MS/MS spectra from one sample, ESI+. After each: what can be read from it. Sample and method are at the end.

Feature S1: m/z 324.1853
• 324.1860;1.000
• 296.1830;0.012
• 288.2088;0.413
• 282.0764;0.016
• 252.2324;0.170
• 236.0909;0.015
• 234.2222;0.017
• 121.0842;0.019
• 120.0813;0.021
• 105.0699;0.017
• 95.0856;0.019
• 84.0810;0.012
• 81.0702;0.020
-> Precursor loses HCl to 288.2088. Fragments with one fitting formula: 120.0813 C8H10N+. RT = 251 s

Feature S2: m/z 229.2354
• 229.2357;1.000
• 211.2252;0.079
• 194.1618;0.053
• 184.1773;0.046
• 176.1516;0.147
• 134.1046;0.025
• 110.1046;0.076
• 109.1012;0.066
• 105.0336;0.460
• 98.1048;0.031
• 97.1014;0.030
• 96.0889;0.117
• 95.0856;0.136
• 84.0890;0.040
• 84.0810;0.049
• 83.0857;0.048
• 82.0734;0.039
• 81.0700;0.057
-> Composition C14H30NO+; not identified further. What was isolated is the M+1 isotope of that ion. RT = 229 s

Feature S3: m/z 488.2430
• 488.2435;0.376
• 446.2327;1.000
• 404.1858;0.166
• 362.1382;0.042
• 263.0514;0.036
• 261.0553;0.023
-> Ion formula probably C30H34NO5+. This ion alone may not settle the call. RT = 345 s.
Peaks:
  488.2435 precursor
  446.2327 C28H32NO4+ (loss of C2H2O)
  404.1858 C25H26NO4+ (loss of C5H8O)
  362.1382 C22H20NO4+

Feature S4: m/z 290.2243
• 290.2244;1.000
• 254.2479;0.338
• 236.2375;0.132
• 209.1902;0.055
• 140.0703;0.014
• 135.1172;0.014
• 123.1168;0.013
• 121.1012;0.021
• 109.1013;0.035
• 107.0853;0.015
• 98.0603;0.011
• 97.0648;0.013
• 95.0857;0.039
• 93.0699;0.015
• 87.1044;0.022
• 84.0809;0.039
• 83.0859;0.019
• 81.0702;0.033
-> Precursor loses HCl to 254.2479. Fragments with one fitting formula: 121.1012 C9H13+, 109.1013 C8H13+, 95.0857 C7H11+, 84.0809 C5H10N+, 83.0859 C6H11+, 81.0702 C6H9+. RT = 251 s

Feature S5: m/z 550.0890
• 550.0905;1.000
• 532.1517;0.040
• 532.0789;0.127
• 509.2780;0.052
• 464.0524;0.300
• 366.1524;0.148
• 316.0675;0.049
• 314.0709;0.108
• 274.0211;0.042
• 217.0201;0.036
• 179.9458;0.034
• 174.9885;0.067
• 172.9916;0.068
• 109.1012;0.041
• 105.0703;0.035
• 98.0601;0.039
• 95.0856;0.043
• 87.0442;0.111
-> Precursor loses H2O to 532.0789. Fragments with one fitting formula: 109.1012 C8H13+, 105.0703 C8H9+, 95.0856 C7H11+, 87.0442 C4H7O2+. RT = 426 s

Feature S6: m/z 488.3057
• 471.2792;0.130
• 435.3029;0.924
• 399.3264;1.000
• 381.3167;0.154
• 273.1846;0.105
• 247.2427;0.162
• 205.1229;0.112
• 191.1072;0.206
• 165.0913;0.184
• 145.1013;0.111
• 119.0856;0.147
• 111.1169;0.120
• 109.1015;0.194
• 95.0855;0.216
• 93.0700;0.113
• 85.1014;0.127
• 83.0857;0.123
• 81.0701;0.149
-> Precursor loses NH3 to 471.2792. Fragments with one fitting formula: 145.1013 C11H13+, 119.0856 C9H11+, 111.1169 C8H15+, 109.1015 C8H13+, 95.0855 C7H11+, 93.0700 C7H9+, 85.1014 C6H13+, 83.0857 C6H11+, 81.0701 C6H9+. RT = 444 s

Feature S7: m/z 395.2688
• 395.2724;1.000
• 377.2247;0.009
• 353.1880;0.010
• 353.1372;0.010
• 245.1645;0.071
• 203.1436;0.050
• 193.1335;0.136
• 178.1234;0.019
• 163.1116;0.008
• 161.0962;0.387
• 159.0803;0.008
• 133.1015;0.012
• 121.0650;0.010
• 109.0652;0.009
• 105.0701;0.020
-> Tentative formulas, best first: C25H35N2O2+ (score 0.89, explains 84%). If right, neutral C25H34N2O2, [M+H]+. Under C25H35N2O2+: assigned ions: 245.1645 C15H21N2O+, 203.1436 C14H19O+, 193.1335 C11H17N2O+, 178.1234 C11H16NO+, 161.0962 C11H13O+, 105.0701 C8H9+. RT = 242 s

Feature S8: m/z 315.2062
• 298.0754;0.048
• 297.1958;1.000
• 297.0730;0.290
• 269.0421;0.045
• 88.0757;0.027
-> Ion C19H27N2O2+, likely [M+H]+ of C19H26N2O2; structure open. RT = 227 s.
Peaks:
  297.1958 C19H25N2O+ (loss of H2O)

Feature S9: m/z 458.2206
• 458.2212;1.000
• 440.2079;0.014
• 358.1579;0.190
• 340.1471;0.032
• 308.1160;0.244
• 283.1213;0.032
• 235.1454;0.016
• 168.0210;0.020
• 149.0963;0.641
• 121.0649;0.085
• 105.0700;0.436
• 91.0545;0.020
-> Fragments with one fitting formula: 149.0963 C10H13O+, 121.0649 C8H9O+, 105.0700 C8H9+. Tentative formulas, best first: C25H33ClN3O3+ (score 0.14, explains 91%). RT = 250 s

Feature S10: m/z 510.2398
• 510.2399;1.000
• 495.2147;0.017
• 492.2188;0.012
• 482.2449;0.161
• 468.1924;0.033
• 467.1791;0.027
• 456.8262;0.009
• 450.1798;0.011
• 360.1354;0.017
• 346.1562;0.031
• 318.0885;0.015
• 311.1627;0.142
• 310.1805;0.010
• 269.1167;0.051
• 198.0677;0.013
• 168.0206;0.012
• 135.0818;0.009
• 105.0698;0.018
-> Precursor loses CO to 482.2449, C3H6 to 468.1924. Fragments with one fitting formula: 105.0698 C8H9+. RT = 421 s

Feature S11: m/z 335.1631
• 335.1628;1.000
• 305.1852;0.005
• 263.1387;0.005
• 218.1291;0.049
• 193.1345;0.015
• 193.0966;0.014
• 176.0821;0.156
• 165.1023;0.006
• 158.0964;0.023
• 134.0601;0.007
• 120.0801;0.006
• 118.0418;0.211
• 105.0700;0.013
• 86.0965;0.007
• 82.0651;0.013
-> Fragments with one fitting formula: 158.0964 C11H12N+, 105.0700 C8H9+, 82.0651 C5H8N+. Tentative formulas, best first: C17H24ClN4O+ (score 0.26, explains 93%). RT = 194 s

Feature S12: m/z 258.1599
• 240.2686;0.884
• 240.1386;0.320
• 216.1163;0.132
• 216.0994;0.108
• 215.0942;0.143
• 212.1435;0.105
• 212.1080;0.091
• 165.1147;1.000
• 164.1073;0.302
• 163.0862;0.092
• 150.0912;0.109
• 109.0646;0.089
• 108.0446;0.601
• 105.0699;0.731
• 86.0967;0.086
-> Fragments with one fitting formula: 164.1073 C10H14NO+, 108.0446 C6H6NO+, 105.0699 C8H9+, 86.0967 C5H12N+. RT = 217 s

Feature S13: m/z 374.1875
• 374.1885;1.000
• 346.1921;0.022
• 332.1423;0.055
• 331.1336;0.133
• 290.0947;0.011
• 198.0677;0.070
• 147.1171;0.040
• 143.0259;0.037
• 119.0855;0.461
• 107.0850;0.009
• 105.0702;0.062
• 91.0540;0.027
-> Precursor loses C3H6 to 332.1423. Tentative formulas, best first: C21H29NO3P+ (score 0.77, explains 90%); C22H29ClNO2+ (score 0.20, explains 90%). If right, neutral C21H28NO3P, [M+H]+. Under C21H29NO3P+: peaks explained: 332.1423 C18H23NO3P+, 147.1171 C11H15+, 119.0855 C9H11+, 105.0702 C8H9+, 91.0540 C7H7+. RT = 398 s

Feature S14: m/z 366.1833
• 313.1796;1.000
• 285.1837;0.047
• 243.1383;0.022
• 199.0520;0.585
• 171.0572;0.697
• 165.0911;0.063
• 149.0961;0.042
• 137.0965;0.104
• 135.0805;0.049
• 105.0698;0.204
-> Ion formula probably C20H29ClNO3+. RT = 351 s.
Peaks:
  313.1796 C17H28ClNO2+•
  285.1837 C19H25O2+ (loss of CH4ClNO)
  199.0520 C10H12ClO2+
  171.0572 C9H12ClO+
  165.0911 C10H13O2+
  149.0961 C10H13O+
  137.0965 C9H13O+
  135.0805 C9H11O+
  105.0698 C8H9+

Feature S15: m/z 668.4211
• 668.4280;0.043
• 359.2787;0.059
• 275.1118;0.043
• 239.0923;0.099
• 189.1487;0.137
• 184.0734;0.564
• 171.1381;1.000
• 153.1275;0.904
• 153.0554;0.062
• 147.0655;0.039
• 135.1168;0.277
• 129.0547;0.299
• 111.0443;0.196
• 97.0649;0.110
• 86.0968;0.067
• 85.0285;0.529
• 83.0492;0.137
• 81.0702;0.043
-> Fragments with one fitting formula: 153.1275 C10H17O+, 153.0554 C8H9O3+, 135.1168 C10H15+, 129.0547 C6H9O3+, 111.0443 C6H7O2+, 97.0649 C6H9O+, 86.0968 C5H12N+, 85.0285 C4H5O2+, 83.0492 C5H7O+. Tentative formulas, best first: C36H64NO6P2+ (score 0.41, explains 100%). RT = 309 s

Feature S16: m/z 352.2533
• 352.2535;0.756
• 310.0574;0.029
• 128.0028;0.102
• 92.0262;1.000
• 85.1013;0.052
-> Fragments with one fitting formula: 85.1013 C6H13+. Tentative formulas, best first: C19H40Cl2N+ (score 0.14, explains 80%). RT = 348 s

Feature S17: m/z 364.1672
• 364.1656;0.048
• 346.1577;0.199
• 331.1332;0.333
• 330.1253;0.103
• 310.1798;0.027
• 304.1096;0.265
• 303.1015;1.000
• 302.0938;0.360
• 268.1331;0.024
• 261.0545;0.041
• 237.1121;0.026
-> Ion formula probably C21H22N3O3+. RT = 272 s.
Candidates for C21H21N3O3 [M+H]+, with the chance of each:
  COc1ccc2ncc(C(=O)O)c(Nc3ccc(N4CCCC4)cc3)c2c1: 38%
  none of these: 62%
Peaks:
  364.1656 precursor
  331.1332 C20H17N3O2+•
  330.1253 C20H16N3O2+ (loss of CH6O)
  303.1015 C20H15O3+ (loss of CH7N3)
  261.0545 C17H9O3+

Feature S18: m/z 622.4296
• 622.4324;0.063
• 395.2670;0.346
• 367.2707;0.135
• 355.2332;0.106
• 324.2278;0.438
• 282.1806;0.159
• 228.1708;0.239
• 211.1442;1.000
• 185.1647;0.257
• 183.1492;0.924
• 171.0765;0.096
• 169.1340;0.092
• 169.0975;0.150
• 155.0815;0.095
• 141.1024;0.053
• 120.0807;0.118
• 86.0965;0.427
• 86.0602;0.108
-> Fragments with one fitting formula: 171.0765 C7H11N2O3+, 169.1340 C9H17N2O+, 141.1024 C7H13N2O+, 120.0807 C8H10N+, 86.0965 C5H12N+, 86.0602 C4H8NO+. RT = 162 s

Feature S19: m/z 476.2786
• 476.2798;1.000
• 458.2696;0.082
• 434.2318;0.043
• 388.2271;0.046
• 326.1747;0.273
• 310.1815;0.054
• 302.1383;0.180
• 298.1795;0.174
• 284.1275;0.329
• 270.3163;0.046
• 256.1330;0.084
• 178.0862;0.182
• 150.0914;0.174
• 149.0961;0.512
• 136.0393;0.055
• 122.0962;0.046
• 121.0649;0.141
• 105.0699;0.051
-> Ion C30H38NO4+, likely [M+H]+ of C30H37NO4; structure open. RT = 397 s.
Candidates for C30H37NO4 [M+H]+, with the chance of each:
  COc1cccc(C(C)(C)NC(=O)C2CCC3C4CCc5ccccc5C4CCC23CC(=O)O)c1: 10%
  COc1ccccc1C(C)(C)NC(=O)C1CCC2C3CCc4ccccc4C3CCC12CC(=O)O: 9%
  CCC(=O)N(CCC(c1ccc(OC)cc1)c1ccccc1OC)Cc1ccc(OC(C)C)cc1: 6%
  COc1ccccc1C(C)(C)NC(=O)C1CCC2C3CCc4cc(C(=O)O)ccc4C3CCC12C: 6%
  none of these: 69%
Peaks:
  476.2798 precursor
  458.2696 C30H36NO3+ (loss of H2O)
  434.2318 C27H32NO4+ (loss of C3H6)
  388.2271 C26H30NO2+ (loss of C4H8O2)
  326.1747 C20H24NO3+
  310.1815 C20H24NO2+
  302.1383 C17H20NO4+
  298.1795 C19H24NO2+
  284.1275 C17H18NO3+
  256.1330 C16H18NO2+
  178.0862 C10H12NO2+
  150.0914 C9H12NO+
  149.0961 C10H13O+
  136.0393 C7H6NO2+
  122.0962 C8H12N+
  121.0649 C8H9O+
  105.0699 C8H9+

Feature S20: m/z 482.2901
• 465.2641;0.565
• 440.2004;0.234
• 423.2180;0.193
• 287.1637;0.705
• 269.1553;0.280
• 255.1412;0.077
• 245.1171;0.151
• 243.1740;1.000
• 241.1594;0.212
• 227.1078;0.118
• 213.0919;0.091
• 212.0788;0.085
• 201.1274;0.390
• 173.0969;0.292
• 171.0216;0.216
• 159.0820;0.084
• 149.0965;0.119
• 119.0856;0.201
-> Precursor loses NH3 to 465.2641, C3H9N to 423.2180. Fragments with one fitting formula: 149.0965 C10H13O+, 119.0856 C9H11+. RT = 412 s

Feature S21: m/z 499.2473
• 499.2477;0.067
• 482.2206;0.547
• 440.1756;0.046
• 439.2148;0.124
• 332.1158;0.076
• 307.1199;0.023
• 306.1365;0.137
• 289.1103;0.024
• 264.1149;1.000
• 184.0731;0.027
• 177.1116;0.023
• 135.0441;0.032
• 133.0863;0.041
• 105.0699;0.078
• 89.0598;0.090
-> Precursor loses NH3 to 482.2206. Tentative formulas, best first: C24H39N2O7S+ (score 0.54, explains 100%). If right, neutral C24H35NO7S, [M+NH4]+. Under C24H39N2O7S+: assigned ions: 482.2206 C24H36NO7S+, 440.1756 C21H30NO7S+, 439.2148 C23H35O6S+, 332.1158 C14H22NO6S+, 306.1365 C13H24NO5S+, 105.0699 C8H9+. RT = 371 s

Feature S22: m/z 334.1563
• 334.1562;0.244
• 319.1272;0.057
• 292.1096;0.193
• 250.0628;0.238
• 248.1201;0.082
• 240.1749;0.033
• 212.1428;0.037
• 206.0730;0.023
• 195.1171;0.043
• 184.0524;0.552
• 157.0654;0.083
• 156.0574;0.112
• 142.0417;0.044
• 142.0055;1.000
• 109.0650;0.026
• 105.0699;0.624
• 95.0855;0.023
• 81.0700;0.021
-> Ion C19H25ClNO2+, likely [M+H]+ of C19H24ClNO2; structure open. RT = 339 s.
Peaks:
  334.1562 precursor
  292.1096 C16H19ClNO2+ (loss of C3H6)
  250.0628 C13H13ClNO2+ (loss of C6H12)
  248.1201 C15H19ClN+ (loss of C4H6O2)
  195.1171 C15H15+
  184.0524 C9H11ClNO+
  157.0654 C11H9O+
  156.0574 C8H11ClN+
  142.0417 C7H9ClN+
  142.0055 C6H5ClNO+
  105.0699 C8H9+

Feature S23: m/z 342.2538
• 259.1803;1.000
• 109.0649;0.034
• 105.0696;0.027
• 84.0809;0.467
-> Ion C21H32N3O+, likely [M+H]+ of C21H31N3O; structure open. RT = 232 s.
Candidates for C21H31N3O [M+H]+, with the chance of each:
  OC1CC2CN(CCc3ccccc3)CC3(CN(C4CCC4)C3)N2C1: 30%
  OC1CC2CN(CCc3ccccc3)CC3(CN(CC4CC4)C3)N2C1: 16%
  none of these: 54%
Peaks:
  259.1803 C16H23N2O+ (loss of C5H9N)
  84.0809 C5H10N+

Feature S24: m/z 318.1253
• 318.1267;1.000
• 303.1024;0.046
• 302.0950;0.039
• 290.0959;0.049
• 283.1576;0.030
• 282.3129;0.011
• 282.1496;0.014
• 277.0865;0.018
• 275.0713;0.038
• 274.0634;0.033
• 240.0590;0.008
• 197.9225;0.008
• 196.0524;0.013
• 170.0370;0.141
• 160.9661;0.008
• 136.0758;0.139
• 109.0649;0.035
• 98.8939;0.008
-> Ion formula probably C18H21ClNO2+. RT = 330 s.
Peaks:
  318.1267 precursor
  303.1024 C17H18ClNO2+•
  302.0950 C17H17ClNO2+ (loss of CH4)
  290.0959 C16H17ClNO2+ (loss of C2H4)
  283.1576 C18H21NO2+•
  282.1496 C18H20NO2+ (loss of HCl)
  277.0865 C15H16ClNO2+•
  275.0713 C15H14ClNO2+•
  274.0634 C15H13ClNO2+ (loss of C3H8)
  196.0524 C10H11ClNO+
  170.0370 C8H9ClNO+
  136.0758 C8H10NO+
  109.0649 C7H9O+

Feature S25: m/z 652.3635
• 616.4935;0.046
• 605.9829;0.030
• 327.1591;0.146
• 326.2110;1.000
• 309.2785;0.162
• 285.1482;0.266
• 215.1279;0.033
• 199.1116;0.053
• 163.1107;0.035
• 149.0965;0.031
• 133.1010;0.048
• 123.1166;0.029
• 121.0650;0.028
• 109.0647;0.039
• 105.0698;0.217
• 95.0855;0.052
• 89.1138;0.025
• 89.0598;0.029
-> Fragments with one fitting formula: 105.0698 C8H9+, 95.0855 C7H11+. Tentative formulas, best first: C41H50NO6+ (score 0.32, explains 86%). RT = 399 s

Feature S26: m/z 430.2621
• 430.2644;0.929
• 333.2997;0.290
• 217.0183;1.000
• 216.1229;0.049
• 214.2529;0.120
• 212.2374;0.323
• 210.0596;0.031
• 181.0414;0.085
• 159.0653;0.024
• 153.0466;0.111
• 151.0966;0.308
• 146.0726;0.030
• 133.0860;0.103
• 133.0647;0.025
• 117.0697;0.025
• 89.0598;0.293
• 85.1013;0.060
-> Fragments with one fitting formula: 133.0860 C6H13O3+, 89.0598 C4H9O2+, 85.1013 C6H13+. RT = 335 s

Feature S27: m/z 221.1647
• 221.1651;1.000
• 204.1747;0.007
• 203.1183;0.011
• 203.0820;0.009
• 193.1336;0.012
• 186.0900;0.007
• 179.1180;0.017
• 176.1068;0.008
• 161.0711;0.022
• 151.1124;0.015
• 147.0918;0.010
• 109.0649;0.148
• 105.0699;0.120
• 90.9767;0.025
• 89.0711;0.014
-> Ion C13H21N2O+, likely [M+H]+ of C13H20N2O; structure open. RT = 174 s.
Peaks:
  221.1651 precursor
  193.1336 C11H17N2O+ (loss of C2H4)
  179.1180 C10H15N2O+ (loss of C3H6)
  176.1068 C11H14NO+ (loss of C2H7N)
  151.1124 C10H15O+ (loss of C3H6N2)
  147.0918 C9H11N2+ (loss of C4H10O)
  109.0649 C7H9O+
  105.0699 C8H9+
  89.0711 C3H9N2O+

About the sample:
Source: Homo sapiens
Acquired on: Q Exactive
Study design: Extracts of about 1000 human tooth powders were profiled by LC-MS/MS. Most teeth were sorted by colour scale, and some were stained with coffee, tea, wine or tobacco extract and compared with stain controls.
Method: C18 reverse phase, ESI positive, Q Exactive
Material: tooth powder
Extract: methanol-water (1:1)
Clinical group: no disease reported
Data set: phase2 1000 teeth
Tags: Teeth, Stains
Accession: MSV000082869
